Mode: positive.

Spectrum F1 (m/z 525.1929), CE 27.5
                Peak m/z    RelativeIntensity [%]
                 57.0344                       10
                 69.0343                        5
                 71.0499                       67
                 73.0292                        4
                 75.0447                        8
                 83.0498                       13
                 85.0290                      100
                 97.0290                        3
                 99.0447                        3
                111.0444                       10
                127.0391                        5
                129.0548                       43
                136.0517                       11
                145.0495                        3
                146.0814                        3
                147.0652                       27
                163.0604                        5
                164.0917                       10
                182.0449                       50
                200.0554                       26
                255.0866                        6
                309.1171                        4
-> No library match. No formula scored well. Small ions: 129.0548 C6H9O3+, 111.0444 C6H7O2+, 85.0290 C4H5O2+, 83.0498 C5H7O+, 75.0447 C3H7O2+.

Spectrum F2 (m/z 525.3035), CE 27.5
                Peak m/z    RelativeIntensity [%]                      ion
                 67.0549                        2                  C5H7+
                 69.0706                        2                  C5H9+
                 69.9448                        1
                 71.0497                        1                 C4H7O+
                 81.0340                        1                 C5H5O+
                 81.0706                        5                  C6H9+
                 85.0290                        2                C4H5O2+
                 85.0653                        1                 C5H9O+
                 91.0548                        2                  C7H7+
                 93.0704                        2                  C7H9+
                 95.0861                        2                 C7H11+
                105.0702                        1                  C8H9+
                107.0858                        2                 C8H11+
                109.1015                        2                 C8H13+
                111.0443                        2                C6H7O2+
                137.0597                        1                C8H9O2+
                163.0391                        2                C9H7O3+
                203.0528                        5             C6H12NaO6+
                309.2771                        2            C18H38NaO2+
                327.2521                        1            C17H36NaO4+
                345.2394                       10            C20H34NaO3+
                525.3031                      100              precursor
-> Tentative composition C26H46NaO9+.

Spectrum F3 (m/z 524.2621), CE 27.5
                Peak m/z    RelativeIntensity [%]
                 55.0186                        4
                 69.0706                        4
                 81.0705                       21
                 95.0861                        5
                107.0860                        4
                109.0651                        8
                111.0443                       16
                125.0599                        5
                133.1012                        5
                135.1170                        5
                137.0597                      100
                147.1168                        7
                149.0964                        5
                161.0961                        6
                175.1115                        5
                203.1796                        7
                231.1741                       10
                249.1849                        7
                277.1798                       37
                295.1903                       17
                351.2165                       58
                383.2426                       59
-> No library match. Ranked ion formulas (unconfirmed): C23H43NO10P+ 0.47; C28H39NNaO7+ 0.10. Mass differences fit C2H8NO4P to 383.2426. Small ions: 147.1168 C11H15+, 135.1170 C10H15+, 133.1012 C10H13+, 125.0599 C7H9O2+, 111.0443 C6H7O2+, 109.0651 C7H9O+, 95.0861 C7H11+, 81.0705 C6H9+.

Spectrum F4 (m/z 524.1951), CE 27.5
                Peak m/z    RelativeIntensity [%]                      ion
                 79.0549                        5                  C6H7+
                 91.0547                        7                  C7H7+
                103.0546                        9                  C8H7+
                105.0703                       15                  C8H9+
                106.0416                        7
                118.0416                       18                C8H6O+•
                121.0650                       12                 C8H9O+
                124.0521                        8
                133.0649                       27                 C9H9O+
                137.0599                        6                C8H9O2+
                149.0598                       19                C9H9O2+
                150.0676                        9
                153.0912                        5               C9H13O2+
                161.0596                        5               C10H9O2+
                165.0911                       20              C10H13O2+
                167.0705                        5               C9H11O3+
                177.0546                       13               C10H9O3+
                181.0859                       10              C10H13O3+
                191.0703                        5              C11H11O3+
                193.0860                      100              C11H13O3+
                209.0809                       74              C11H13O4+
                223.0427                        8             C11H11O3S+
-> Tentative composition C25H34NO9S+.

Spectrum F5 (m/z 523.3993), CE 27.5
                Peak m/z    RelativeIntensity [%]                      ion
                 55.0551                       11                  C4H7+
                 57.0708                       33                  C4H9+
                 67.0550                       23                  C5H7+
                 69.0707                       10                  C5H9+
                 71.0863                       21                 C5H11+
                 79.0549                       12                  C6H7+
                 81.0342                       31                 C5H5O+
                 81.0706                       29                  C6H9+
                 83.0863                       19                 C6H11+
                 85.0290                       12                C4H5O2+
                 85.1019                       11                 C6H13+
                 91.0547                       17                  C7H7+
                 93.0703                       10                  C7H9+
                 95.0495                       14                 C6H7O+
                 95.0860                       26                 C7H11+
                105.0702                       10                  C8H9+
                109.1015                        9                 C8H13+
                119.0859                        8                 C9H11+
                175.1119                        9               C12H15O+
                193.1223                       26              C12H17O2+
                211.1333                       34              C12H19O3+
                523.3990                      100              precursor
-> Tentative composition C31H55O6+.

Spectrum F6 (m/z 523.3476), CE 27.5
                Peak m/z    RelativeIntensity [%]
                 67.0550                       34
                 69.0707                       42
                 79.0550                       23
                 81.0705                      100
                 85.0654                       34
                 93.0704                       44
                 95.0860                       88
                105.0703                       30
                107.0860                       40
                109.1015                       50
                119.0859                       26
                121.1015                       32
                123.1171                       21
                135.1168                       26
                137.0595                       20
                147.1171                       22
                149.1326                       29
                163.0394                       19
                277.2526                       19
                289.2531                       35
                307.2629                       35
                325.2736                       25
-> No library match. No formula scored well. Small ions: 149.1326 C11H17+, 147.1171 C11H15+, 135.1168 C10H15+, 123.1171 C9H15+, 121.1015 C9H13+, 119.0859 C9H11+, 109.1015 C8H13+, 107.0860 C8H11+, 105.0703 C8H9+, 95.0860 C7H11+, 93.0704 C7H9+, 85.0654 C5H9O+, 81.0705 C6H9+.

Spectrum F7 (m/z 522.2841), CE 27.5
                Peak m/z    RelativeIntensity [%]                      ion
                 55.0551                        5                  C4H7+
                 57.0344                        3
                 60.0816                        9                C3H10N+
                 67.0550                       10                  C5H7+
                 69.0706                        7                  C5H9+
                 71.0737                        4
                 79.0549                        3
                 81.0705                       10                  C6H9+
                 83.0861                        4
                 86.0970                       40                C5H12N+
                 87.1003                       11
                 93.0704                        4
                 95.0861                        8                 C7H11+
                 98.9846                        6                 H4O4P+
                109.1015                        3
                125.0000                       27               C2H6O4P+
                126.0033                        4
                127.0043                        5
                184.0733                      100             C5H15NO4P+
                185.0769                       39
                186.0778                       26
                337.2736                       45              C21H37O3+
-> Tentatively the lipid LPS 18:2 (C24H44NO9P, [M+H]+).

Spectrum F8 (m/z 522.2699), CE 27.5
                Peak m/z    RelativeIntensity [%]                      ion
                 55.0186                       48                 C3H3O+
                 67.0550                       95                  C5H7+
                 79.0548                       79                  C6H7+
                 81.0342                       88                 C5H5O+
                 81.0704                       98                  C6H9+
                 91.0547                      100                  C7H7+
                 93.0703                       77                  C7H9+
                 95.0495                       60                 C6H7O+
                105.0705                       77                  C8H9+
                107.0495                       66                 C7H7O+
                107.0858                       69                 C8H11+
                109.1016                       74                 C8H13+
                119.0857                       46                 C9H11+
                121.0645                       58                 C8H9O+
                125.0963                       60                C8H13O+
                131.0857                       45                C10H11+
                133.0648                       69                 C9H9O+
                147.0439                      100                C9H7O2+
                232.1464                       51             C15H20O2+•
                458.2669                       94
                459.2762                       54
                476.2790                       49
-> Tentative composition C27H40NO9+.

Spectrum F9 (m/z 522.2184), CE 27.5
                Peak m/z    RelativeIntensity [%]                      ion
                 57.0342                        3
                 61.0293                        4
                 69.0343                        8                 C4H5O+
                 85.0291                       35                C4H5O2+
                 93.0704                        5                  C7H9+
                 97.0290                        7                C5H5O2+
                103.0548                        7                  C8H7+
                105.0703                        5                  C8H9+
                121.0651                       17                 C8H9O+
                127.0391                       11                C6H7O3+
                133.0649                       13                 C9H9O+
                137.0598                       10                C8H9O2+
                140.0469                       23               C7H8O3+•
                145.0496                       16                C6H9O4+
                149.0597                       15                C9H9O2+
                153.0547                       11                C8H9O3+
                163.0604                       20               C6H11O5+
                163.0751                        3
                165.0911                        9              C10H13O2+
                181.0860                      100              C10H13O3+
                269.1025                        3
                343.1384                        5              C16H23O8+
-> [M+NH4]+ of C22H32O13; a weak lead is C=CCc1cc(OC)c(OC2OC(CO)C(O)C(O)C2O)c(OC2OC(CO)C(O)C(O)C2O)c1 or something close to it. Likely class: Organooxygen compounds.

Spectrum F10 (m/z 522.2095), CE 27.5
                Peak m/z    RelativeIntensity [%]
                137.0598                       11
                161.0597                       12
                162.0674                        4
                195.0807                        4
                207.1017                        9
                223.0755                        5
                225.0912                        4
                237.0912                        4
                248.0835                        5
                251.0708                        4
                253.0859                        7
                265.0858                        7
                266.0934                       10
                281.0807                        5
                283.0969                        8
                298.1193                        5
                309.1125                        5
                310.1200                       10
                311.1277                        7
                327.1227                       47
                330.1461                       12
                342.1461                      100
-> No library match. Ranked ion formulas (unconfirmed): C27H33NNaO8+ 0.20. Mass differences fit C6H12O6 to 342.1461.

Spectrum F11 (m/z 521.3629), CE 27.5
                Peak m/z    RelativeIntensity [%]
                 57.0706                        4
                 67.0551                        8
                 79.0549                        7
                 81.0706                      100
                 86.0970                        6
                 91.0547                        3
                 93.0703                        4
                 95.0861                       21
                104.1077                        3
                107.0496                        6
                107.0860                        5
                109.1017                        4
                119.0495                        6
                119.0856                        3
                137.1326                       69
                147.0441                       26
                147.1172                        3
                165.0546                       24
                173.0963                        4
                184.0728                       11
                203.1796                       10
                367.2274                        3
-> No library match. Ranked ion formulas (unconfirmed): C34H49O4+ 0.83. If C34H49O4+: main product ions: 203.1796 C15H23+, 165.0546 C9H9O3+, 147.0441 C9H7O2+, 137.1326 C10H17+, 119.0495 C8H7O+, 109.1017 C8H13+, 107.0860 C8H11+, 107.0496 C7H7O+, 95.0861 C7H11+, 81.0706 C6H9+, 79.0549 C6H7+, 67.0551 C5H7+, 57.0706 C4H9+.

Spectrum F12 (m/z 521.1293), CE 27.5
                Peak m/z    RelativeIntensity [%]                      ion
                 53.0394                        3
                 61.0293                        1
                 69.0343                        9                 C4H5O+
                 73.0292                        1
                 81.0342                       11                 C5H5O+
                 85.0290                        6                C4H5O2+
                 97.0289                        5                C5H5O2+
                 99.0444                        2
                109.0288                        9                C6H5O2+
                127.0392                        7                C6H7O3+
                137.0599                        2
                145.0495                        1
                153.0183                        5                C7H5O4+
                187.0601                        8               C8H11O5+
                229.0495                        2
                246.0522                        1
                257.0440                        2
                273.0390                        1
                274.0473                        3
                285.0391                        4
                302.0421                       10             C15H10O7+•
                317.0655                      100              C16H13O7+
-> Likely formula C24H24O13 ([M+H]+, ion C24H25O13+).
Candidates for C24H24O13 [M+H]+, with the chance of each: isorhamnetin 3-(6''-acetylgalactoside), COc1cc(-c2oc3cc(O)cc(O)c3c(=O)c2OC2OC(COC(C)=O)C(O)C(O)C2O)ccc1O 15%; something else 85%

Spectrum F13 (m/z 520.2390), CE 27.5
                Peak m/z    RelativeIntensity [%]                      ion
                 57.0344                       11                 C3H5O+
                 71.0499                       81                 C4H7O+
                 75.0447                        5                C3H7O2+
                 83.0498                       12                 C5H7O+
                 85.0290                      100                C4H5O2+
                 97.0290                        4                C5H5O2+
                 99.0445                        3
                103.0547                        3
                107.0495                        6                 C7H7O+
                111.0443                        6                C6H7O2+
                127.0391                        3
                129.0547                       42                C6H9O3+
                135.0807                        5                C9H11O+
                146.0816                        3
                147.0651                       17               C6H11O4+
                154.0625                       23              C8H10O3+•
                163.0753                       21              C10H11O2+
                164.0919                        6              C6H14NO4+
                167.0703                        3
                195.1016                       69              C11H15O3+
                207.1013                        4              C12H15O3+
                305.1379                       10
-> [M+NH4]+ of C23H34O12; a weak lead is C=CCc1cc(OC)c(OC2OC(COC3OC(C)C(O)C(O)C3O)C(O)C(O)C2O)c(OC)c1 or something close to it. Likely class: Organooxygen compounds.
Candidates for C23H34O12 [M+NH4]+, with the chance of each: C=CCc1cc(OC)c(OC2OC(COC3OC(C)C(O)C(O)C3O)C(O)C(O)C2O)c(OC)c1 38%; something else 62%

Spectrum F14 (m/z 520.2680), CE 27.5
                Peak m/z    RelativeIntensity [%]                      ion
                 55.0551                        2
                 57.0344                        2
                 60.0816                        8                C3H10N+
                 67.0550                        7                  C5H7+
                 69.0707                        2
                 71.0737                        4
                 79.0549                        4
                 81.0705                        7                  C6H9+
                 86.0970                       39                C5H12N+
                 87.1003                       11
                 93.0704                        5                  C7H9+
                 95.0860                        5                 C7H11+
                 98.9846                        5                 H4O4P+
                104.1073                        3
                107.0857                        2
                125.0000                       28               C2H6O4P+
                126.0033                        4
                127.0042                        5
                184.0733                      100             C5H15NO4P+
                185.0768                       39
                186.0778                       28
                335.2578                       26              C21H35O3+
-> Tentatively the lipid LPS 18:3 (C24H42NO9P, [M+H]+).

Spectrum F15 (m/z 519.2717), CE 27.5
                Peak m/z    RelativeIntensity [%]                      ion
                 56.9656                       38
                 81.0705                       10                  C6H9+
                 93.0704                       12                  C7H9+
                107.0860                       11                 C8H11+
                135.1169                        8                C10H15+
                147.0441                       12                C9H7O2+
                165.0914                       12              C10H13O2+
                195.0327                       10
                213.0435                       33
                221.0119                        7
                239.0226                       45
                257.0330                       32
                262.0389                        8
                319.2637                        6              C21H35O2+
                347.2581                       74              C22H35O3+
                365.2690                       39              C22H37O4+
                367.0484                       33
                385.0596                       26
                408.0744                       14
                421.2949                      100 C25H41O5+ (loss of H3PO4)
                439.3060                       14 C25H43O6+ (loss of HPO3)
                519.2704                       21              precursor
-> Tentative composition C25H44O9P+.

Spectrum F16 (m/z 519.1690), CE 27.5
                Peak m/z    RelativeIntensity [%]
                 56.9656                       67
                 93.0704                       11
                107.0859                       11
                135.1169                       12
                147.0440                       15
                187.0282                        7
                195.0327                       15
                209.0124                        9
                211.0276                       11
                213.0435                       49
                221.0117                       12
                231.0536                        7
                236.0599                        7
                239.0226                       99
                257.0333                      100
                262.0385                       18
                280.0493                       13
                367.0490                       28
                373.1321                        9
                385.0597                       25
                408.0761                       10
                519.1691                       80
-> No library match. No formula scored well. Small ions: 135.1169 C10H15+, 107.0859 C8H11+, 93.0704 C7H9+.

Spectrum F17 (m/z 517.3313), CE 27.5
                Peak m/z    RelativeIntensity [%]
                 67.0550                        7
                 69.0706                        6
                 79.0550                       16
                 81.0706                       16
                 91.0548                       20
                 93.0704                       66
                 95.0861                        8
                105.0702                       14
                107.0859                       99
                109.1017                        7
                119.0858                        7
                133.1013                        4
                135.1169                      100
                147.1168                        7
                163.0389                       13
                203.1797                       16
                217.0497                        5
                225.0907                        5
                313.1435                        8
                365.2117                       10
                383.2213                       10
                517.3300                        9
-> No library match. Ranked ion formulas (unconfirmed): C34H45O4+ 0.80; C26H49N2O6S+ 0.15. If C34H45O4+: fragment formulas: 383.2213 C24H31O4+, 365.2117 C24H29O3+, 313.1435 C19H21O4+, 225.0907 C15H13O2+, 217.0497 C12H9O4+, 203.1797 C15H23+, 163.0389 C9H7O3+, 147.1168 C11H15+, 135.1169 C10H15+, 133.1013 C10H13+, 119.0858 C9H11+, 109.1017 C8H13+, 107.0859 C8H11+, 105.0702 C8H9+, 95.0861 C7H11+, 93.0704 C7H9+, 91.0548 C7H7+, 81.0706 C6H9+, 79.0550 C6H7+, 69.0706 C5H9+, 67.0550 C5H7+.

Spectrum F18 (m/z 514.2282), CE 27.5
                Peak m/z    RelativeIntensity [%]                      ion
                 56.9657                        2
                 69.0343                        2
                 73.0290                        1
                 85.0289                        4                C4H5O2+
                 91.0548                        4                  C7H7+
                 93.0703                        5                  C7H9+
                 97.0289                        2
                 98.9756                        5
                103.0546                        4
                116.9859                        4
                119.0494                        1
                121.0649                      100                 C8H9O+
                134.9970                        2
                137.0599                        2
                138.0912                       33               C8H12NO+
                146.9966                        1
                147.0439                        2
                158.9962                        1
                163.0391                        3
                177.0074                        2
                219.0176                        1
                237.0276                        4
-> Tentative composition C24H36NO11+.

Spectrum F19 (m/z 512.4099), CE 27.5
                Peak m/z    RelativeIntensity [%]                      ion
                 55.0551                       21                  C4H7+
                 67.0550                       48                  C5H7+
                 69.0707                       20                  C5H9+
                 79.0550                       32                  C6H7+
                 81.0705                       54                  C6H9+
                 91.0548                       62                  C7H7+
                 93.0704                       68                  C7H9+
                 95.0860                       55                 C7H11+
                 97.1016                       19                 C7H13+
                105.0703                       82                  C8H9+
                107.0860                       44                 C8H11+
                109.1015                       34                 C8H13+
                119.0858                       54                 C9H11+
                121.1013                       33                 C9H13+
                133.1013                       42                C10H13+
                147.1169                       73                C11H15+
                203.1795                       16                C15H23+
                256.2636                       35              C16H34NO+
                283.2631                       37              C18H35O2+
                292.2272                       48             C18H30NO2+
                310.2376                       22             C18H32NO3+
                512.4090                      100              precursor
-> Tentative composition C33H54NO3+.

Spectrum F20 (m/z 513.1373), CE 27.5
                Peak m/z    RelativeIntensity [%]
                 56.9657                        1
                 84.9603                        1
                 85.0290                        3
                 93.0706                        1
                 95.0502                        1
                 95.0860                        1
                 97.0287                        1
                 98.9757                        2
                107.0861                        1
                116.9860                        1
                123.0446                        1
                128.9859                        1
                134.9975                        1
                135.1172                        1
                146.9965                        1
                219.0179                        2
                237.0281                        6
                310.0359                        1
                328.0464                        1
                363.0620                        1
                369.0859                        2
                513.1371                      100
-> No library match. No formula scored well. Small ions: 135.1172 C10H15+, 123.0446 C7H7O2+, 107.0861 C8H11+, 97.0287 C5H5O2+, 95.0860 C7H11+, 85.0290 C4H5O2+.

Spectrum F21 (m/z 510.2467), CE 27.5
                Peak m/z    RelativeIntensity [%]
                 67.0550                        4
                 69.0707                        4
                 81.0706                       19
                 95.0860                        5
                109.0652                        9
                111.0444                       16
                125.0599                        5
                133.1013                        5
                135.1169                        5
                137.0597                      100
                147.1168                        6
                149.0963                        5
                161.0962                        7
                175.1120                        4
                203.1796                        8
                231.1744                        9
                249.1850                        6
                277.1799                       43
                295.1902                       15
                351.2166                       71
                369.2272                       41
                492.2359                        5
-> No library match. Ranked ion formulas (unconfirmed): C22H41NO10P+ 0.54; C29H36NO7+ 0.33; C27H37NNaO7+ 0.11. If C22H41NO10P+: main product ions: 492.2359 C22H39NO9P+, 369.2272 C20H33O6+, 351.2166 C20H31O5+, 295.1902 C17H27O4+, 277.1799 C17H25O3+, 249.1850 C16H25O2+, 231.1744 C16H23O+, 203.1796 C15H23+, 175.1120 C12H15O+, 161.0962 C11H13O+, 149.0963 C10H13O+, 147.1168 C11H15+, 137.0597 C8H9O2+, 135.1169 C10H15+, 133.1013 C10H13+, 125.0599 C7H9O2+, 111.0444 C6H7O2+, 109.0652 C7H9O+, 95.0860 C7H11+, 81.0706 C6H9+, 69.0707 C5H9+, 67.0550 C5H7+. Mass differences fit C2H8NO4P to 369.2272.

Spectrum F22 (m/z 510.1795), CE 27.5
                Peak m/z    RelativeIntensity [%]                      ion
                 91.0548                       35                  C7H7+
                103.0548                       10                  C8H7+
                106.0416                       15                C7H6O+•
                119.0495                       34                 C8H7O+
                121.0651                       22                 C8H9O+
                131.0492                       10                 C9H7O+
                149.0598                       36                C9H9O2+
                151.0753                       18               C9H11O2+
                161.0597                       25               C10H9O2+
                167.0704                       40               C9H11O3+
                175.0758                       12              C11H11O2+
                177.0547                       23               C10H9O3+
                179.0703                       20              C10H11O3+
                181.0861                       14              C10H13O3+
                187.0753                       12              C12H11O2+
                191.0704                       17              C11H11O3+
                205.0860                       41              C12H13O3+
                209.0809                      100              C11H13O4+
                235.0966                       14              C13H15O4+
                330.1167                       15            C18H20NO3S+
                347.1235                       15
                348.1267                       41            C18H22NO4S+
-> Likely formula C24H31NO9S ([M+H]+, ion C24H32NO9S+).
Candidates for C24H31NO9S [M+H]+, with the chance of each: COc1cc(C=CCO)ccc1OC(CO)C(SCC(N)C(=O)O)c1cc(OC)c(O)c(OC)c1 (in silico) 11%; COc1cc(C(SCC(N)C(=O)O)C(CO)Oc2c(OC)cc(C=CCO)cc2OC)ccc1O (in silico) 4%; something else 85%

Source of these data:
Source given for the study: Michelia maudiae
Mass spectrometer: Q Exactive
Project: Reference metabolome of Michelia maudiae, several tissues, redundant spectra removed
